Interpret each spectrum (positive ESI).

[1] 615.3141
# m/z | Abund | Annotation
202.083 | 999 | C10H13NNaO2+
190.083 | 341 | C9H13NNaO2+
148.073 | 325 | C7H11NNaO+
615.315 | 298 | C33H44N4NaO6+ precursor
313.152 | 266 | C16H22N2NaO3+
325.153 | 128 | C17H22N2NaO3+
315.168 | 117 | C16H24N2NaO3+
366.152 | 106 | C16H22N4O6+•
491.232 | 101 | 
365.146 | 95 | 
490.233 | 92 | C28H32N3O5+
307.140 | 79 | 
382.654 | 78 | 
201.075 | 66 | 
357.337 | 63 | 
146.057 | 61 | 
80.948 | 58 | 
Annotation: Tentatively Urobilinogen, CCC1=C(C)C(Cc2[nH]c(Cc3[nH]c(CC4NC(=O)C(C)=C4CC)c(C)c3CCC(=O)O)c(CCC(=O)O)c2C)NC1=O (C33H44N4O6, [M+Na]+). Class: Tetrapyrroles and derivatives. It comes off at 3.9 min.
Possible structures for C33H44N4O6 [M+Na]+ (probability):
69% Urobilinogen, CCC1=C(C)C(Cc2[nH]c(Cc3[nH]c(CC4NC(=O)C(C)=C4CC)c(C)c3CCC(=O)O)c(CCC(=O)O)c2C)NC1=O
8% CCC1=C(C)C(Cc2[nH]c(Cc3[nH]c(CC4NC(=O)C(CC)=C4C)c(C)c3CCC(=O)O)c(CCC(=O)O)c2C)NC1=O
23% not listed

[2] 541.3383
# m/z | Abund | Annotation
191.070 | 999 | C11H11O3+
541.340 | 385 | C30H45N4O5+ precursor
112.112 | 304 | C7H14N+
248.128 | 276 | C14H18NO3+
377.256 | 128 | C22H35NO4+•
129.139 | 117 | C7H17N2+
230.964 | 75 | 
84.081 | 66 | C5H10N+
319.203 | 65 | 
151.075 | 64 | C9H11O2+
323.719 | 62 | 
60.920 | 59 | 
239.858 | 58 | 
Annotation: C30H45N4O5+; most likely C30H44N4O5 as [M+H]+. No structure assigned. It comes off at 2.5 min.

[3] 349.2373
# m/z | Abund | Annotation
349.237 | 999 | C21H33O4+ precursor
313.216 | 127 | C21H29O2+
295.204 | 103 | 
159.117 | 100 | C12H15+
157.101 | 98 | C12H13+
255.945 | 74 | 
111.840 | 69 | 
59.892 | 54 | 
Annotation: Tentative composition C21H33O4+. It comes off at 2.9 min.
Possible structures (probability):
22% CC(=O)C1CCC2C3C(O)C=C4CC(O)CCC4(C)C3C(O)CC12C as [M+H]+
9% 16alpha,17alpha-dihydroxypregnenolone, CC(=O)C1(O)C(O)CC2C3CC=C4CC(O)CCC4(C)C3CCC21C as [M+H]+
8% CC12CCC(O)CC1CCC1C2C(O)CC2(C)C1CCC2(O)C(=O)CO as [M+H-H2O]+
61% not listed

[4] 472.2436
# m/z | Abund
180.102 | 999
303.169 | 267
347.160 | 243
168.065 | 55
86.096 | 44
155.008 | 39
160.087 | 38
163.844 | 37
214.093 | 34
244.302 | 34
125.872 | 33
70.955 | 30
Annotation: Low-mass fragments fit 168.065 C8H10NO3+. Formula candidates: C25H34N3O6+, score 0.40. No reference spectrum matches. It comes off at 3.8 min.

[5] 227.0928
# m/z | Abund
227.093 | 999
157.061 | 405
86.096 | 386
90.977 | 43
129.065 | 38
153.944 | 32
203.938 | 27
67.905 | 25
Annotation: Low-mass fragments fit 86.096 C5H12N+. Possible markers: 86.096 (leucine or isoleucine immonium). No formula scored well. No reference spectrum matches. It comes off at 3.1 min.

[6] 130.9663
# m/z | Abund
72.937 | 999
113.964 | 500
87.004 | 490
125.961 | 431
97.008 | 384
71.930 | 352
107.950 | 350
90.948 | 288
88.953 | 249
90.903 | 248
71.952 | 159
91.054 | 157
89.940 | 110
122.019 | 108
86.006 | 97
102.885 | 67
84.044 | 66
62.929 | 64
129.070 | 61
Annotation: Reads as inorganic or metal-containing ion. It comes off at 4.1 min.

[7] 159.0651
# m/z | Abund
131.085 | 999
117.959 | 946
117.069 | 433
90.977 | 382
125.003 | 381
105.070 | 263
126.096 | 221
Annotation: Tentative composition C7H11O4+. A better scan would help confirm this. It comes off at 4.0 min.

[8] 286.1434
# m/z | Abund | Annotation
121.065 | 999 | C8H9O+
138.091 | 220 | C8H12NO+
107.049 | 180 | C7H7O+ hydroxybenzyl
286.143 | 158 | C17H20NO3+ precursor
225.091 | 53 | C15H13O2+
Annotation: [M+H]+ of C17H19NO3, probably 3-(4-hydroxyphenyl)-N-[2-(4-hydroxyphenyl)ethyl]propanamide, O=C(CCc1ccc(O)cc1)NCCc1ccc(O)cc1. Class: Phenols. It comes off at 3.3 min.
Possible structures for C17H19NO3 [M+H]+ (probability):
72% 3-(4-hydroxyphenyl)-N-[2-(4-hydroxyphenyl)ethyl]propanamide, O=C(CCc1ccc(O)cc1)NCCc1ccc(O)cc1
28% not listed

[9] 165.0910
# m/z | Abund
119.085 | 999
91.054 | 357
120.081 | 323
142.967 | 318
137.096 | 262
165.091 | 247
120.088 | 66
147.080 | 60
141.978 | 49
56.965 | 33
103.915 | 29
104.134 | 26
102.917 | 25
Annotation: Mass differences fit CO to 137.096, CH2O2 to 119.085. Low-mass fragments fit 137.096 C9H13O+, 120.081 C8H10N+, 119.085 C9H11+, 91.054 C7H7+. Possible markers: 120.081 (phenylalanine immonium), 91.054 (benzyl or tropylium). No formula scored well. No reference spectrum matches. It comes off at 2.7 min.

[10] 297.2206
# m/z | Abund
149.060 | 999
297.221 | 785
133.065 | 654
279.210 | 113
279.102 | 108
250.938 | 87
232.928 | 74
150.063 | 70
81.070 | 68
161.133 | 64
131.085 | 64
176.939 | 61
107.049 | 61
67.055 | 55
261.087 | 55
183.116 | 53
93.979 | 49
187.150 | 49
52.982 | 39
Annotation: The ion is C21H29O+. A better scan would help confirm this. It comes off at 3.6 min.

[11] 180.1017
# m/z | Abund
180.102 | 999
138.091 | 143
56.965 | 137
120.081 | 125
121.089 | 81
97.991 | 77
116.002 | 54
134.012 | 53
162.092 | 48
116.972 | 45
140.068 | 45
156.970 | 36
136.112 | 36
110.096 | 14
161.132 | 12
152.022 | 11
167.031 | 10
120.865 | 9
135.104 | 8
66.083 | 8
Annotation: The ion is C10H14NO2+. It comes off at 3.7 min.

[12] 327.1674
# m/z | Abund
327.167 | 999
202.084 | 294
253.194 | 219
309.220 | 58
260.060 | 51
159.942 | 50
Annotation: Tentative composition C17H24N2NaO3+. It comes off at 3.9 min.

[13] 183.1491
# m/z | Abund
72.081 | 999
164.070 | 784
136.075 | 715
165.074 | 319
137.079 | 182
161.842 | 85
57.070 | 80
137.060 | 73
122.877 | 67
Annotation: The ion is C10H19N2O+. Some main peaks are unassigned, so the spectrum may be mixed. It comes off at 3.3 min.

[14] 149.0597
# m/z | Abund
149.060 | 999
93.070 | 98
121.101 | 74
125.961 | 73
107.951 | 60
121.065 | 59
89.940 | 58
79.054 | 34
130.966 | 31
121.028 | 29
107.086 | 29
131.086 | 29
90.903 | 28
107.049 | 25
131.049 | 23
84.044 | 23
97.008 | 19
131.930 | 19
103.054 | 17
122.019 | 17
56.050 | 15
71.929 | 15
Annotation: Tentative composition C9H9O2+. May be an in-source fragment. It comes off at 2.7 min.

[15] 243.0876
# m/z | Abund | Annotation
243.087 | 999 | C12H11N4O2+ precursor
172.087 | 199 | C10H10N3+
216.077 | 196 | C11H10N3O2+
193.235 | 24 | 
64.998 | 21 | 
Annotation: Tentatively lumichrome, Cc1cc2nc3[nH]c(=O)[nH]c(=O)c3nc2cc1C (C12H10N4O2, [M+H]+). Class: Pteridines and derivatives. It comes off at 3.2 min.
Possible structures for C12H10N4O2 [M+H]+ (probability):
58% lumichrome, Cc1cc2nc3[nH]c(=O)[nH]c(=O)c3nc2cc1C
6% Cc1cc(C)c2nc3c(=O)[nH][nH]c(=O)c3nc2c1
6% 6,9-dimethyl-1H-benzo[g]pteridine-2,4-dione, Cc1ccc(C)c2nc3c(=O)[nH]c(=O)[nH]c3nc12
3% 7,9-dimethyl-1H-benzo[g]pteridine-2,4-dione, Cc1cc(C)c2nc3[nH]c(=O)[nH]c(=O)c3nc2c1
27% not listed

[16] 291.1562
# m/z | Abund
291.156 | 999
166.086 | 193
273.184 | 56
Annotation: Tentative composition C15H24NaO4+. A better scan would help confirm this. It comes off at 3.1 min.

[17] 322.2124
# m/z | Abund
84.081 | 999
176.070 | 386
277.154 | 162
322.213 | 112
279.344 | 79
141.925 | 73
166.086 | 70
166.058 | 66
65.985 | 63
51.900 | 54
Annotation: Mass differences fit C2H7N to 277.154. Low-mass fragments fit 166.086 C9H12NO2+, 84.081 C5H10N+. Possible markers: 84.081 (lysine or pipecolate immonium). Formula candidates: C17H28N3O3+, score 0.48. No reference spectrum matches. It comes off at 2.7 min.

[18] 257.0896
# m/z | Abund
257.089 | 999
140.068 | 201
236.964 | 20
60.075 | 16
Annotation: Tentative composition C12H14N2NaO3+. It comes off at 2.9 min.

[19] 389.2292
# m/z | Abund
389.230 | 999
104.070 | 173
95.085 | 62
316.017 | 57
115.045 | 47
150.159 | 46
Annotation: Tentative composition C21H34NaO5+. A better scan would help confirm this. It comes off at 3.7 min.

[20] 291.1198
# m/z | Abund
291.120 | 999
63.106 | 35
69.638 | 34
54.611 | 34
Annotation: Tentative composition C14H20NaO5+. A better scan would help confirm this. It comes off at 3.2 min.

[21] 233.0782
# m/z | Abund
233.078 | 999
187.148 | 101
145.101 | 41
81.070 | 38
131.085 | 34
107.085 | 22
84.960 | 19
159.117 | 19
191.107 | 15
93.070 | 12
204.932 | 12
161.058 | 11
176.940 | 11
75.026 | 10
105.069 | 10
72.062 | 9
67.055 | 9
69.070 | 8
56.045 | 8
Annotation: C11H14NaO4+; most likely C11H14O4 as [M+Na]+. No structure assigned. It comes off at 3.4 min.

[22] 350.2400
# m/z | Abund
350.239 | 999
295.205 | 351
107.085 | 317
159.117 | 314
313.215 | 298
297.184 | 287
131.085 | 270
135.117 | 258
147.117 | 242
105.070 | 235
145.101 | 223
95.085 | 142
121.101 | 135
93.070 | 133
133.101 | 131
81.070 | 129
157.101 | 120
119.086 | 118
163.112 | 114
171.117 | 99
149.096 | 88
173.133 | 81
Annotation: Tentative composition C21H33O4+. What was isolated is the M+1 isotope of that ion. It comes off at 3.7 min.

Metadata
Organism or sample type: Rattus
Mass spectrometer: Q Exactive
Preparation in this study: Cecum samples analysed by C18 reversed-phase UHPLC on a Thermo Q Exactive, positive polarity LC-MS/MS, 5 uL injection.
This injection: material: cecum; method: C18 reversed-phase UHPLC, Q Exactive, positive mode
Dataset: SEED - Rat Cecum
Repository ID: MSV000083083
